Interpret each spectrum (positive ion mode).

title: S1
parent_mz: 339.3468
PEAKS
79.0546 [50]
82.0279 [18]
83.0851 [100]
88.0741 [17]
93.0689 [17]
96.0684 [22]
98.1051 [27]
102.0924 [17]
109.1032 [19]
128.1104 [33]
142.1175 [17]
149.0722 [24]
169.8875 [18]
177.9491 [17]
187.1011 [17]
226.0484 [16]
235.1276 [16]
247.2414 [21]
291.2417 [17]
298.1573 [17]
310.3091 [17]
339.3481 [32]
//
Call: No formula scored well. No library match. It comes off at 5.5 min.

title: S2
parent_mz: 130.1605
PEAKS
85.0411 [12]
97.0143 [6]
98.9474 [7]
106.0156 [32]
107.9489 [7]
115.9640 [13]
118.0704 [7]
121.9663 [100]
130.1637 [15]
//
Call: Best ion formula, uncertain: C8H20N+. This scan alone may not settle the call. Much of the strong signal is not assigned to this ion. It comes off at 5.5 min.

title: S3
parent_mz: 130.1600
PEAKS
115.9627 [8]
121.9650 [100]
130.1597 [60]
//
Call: The ion is C8H20N+. This scan alone may not settle the call. Much of the strong signal is not assigned to this ion. It comes off at 5.5 min.

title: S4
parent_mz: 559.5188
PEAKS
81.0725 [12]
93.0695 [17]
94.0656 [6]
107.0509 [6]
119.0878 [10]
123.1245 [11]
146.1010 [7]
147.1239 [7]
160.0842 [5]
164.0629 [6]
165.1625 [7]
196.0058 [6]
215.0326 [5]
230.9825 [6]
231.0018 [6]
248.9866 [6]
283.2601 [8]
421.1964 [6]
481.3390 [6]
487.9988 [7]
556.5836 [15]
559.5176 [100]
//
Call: The ion is C34H68N2NaO2+. Another ion of the same compound would help confirm this. It comes off at 5.6 min.

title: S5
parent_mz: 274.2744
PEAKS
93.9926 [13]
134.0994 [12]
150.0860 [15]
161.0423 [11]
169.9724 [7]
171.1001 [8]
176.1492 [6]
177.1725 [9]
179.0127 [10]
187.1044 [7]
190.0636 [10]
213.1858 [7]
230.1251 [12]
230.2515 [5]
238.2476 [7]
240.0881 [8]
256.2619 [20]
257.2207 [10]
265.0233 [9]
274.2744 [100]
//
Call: Best ion formula, uncertain: C16H36NO2+. It comes off at 5.6 min.

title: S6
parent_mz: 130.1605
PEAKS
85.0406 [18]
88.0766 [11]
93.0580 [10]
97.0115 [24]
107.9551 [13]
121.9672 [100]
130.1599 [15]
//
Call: Best ion formula, uncertain: C8H20N+. This scan alone may not settle the call. Much of the strong signal is not assigned to this ion. It comes off at 5.6 min.

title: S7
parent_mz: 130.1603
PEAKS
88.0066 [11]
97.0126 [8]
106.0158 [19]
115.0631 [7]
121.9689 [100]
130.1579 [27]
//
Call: Best ion formula, uncertain: C8H20N+. Much of the strong signal is not assigned to this ion. It comes off at 5.7 min.

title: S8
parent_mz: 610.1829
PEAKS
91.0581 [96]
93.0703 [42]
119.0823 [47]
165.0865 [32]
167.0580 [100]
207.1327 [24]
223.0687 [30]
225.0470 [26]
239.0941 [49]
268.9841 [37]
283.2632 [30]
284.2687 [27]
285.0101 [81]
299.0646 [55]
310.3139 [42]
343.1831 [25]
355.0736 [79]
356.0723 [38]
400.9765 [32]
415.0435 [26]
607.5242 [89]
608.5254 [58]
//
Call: Reads as siloxane background ion. This scan alone may not settle the call. It comes off at 5.7 min.

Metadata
Organisms in the study include: Mus musculus, Trypanosoma cruzi
Acquired on: maXis
Preparation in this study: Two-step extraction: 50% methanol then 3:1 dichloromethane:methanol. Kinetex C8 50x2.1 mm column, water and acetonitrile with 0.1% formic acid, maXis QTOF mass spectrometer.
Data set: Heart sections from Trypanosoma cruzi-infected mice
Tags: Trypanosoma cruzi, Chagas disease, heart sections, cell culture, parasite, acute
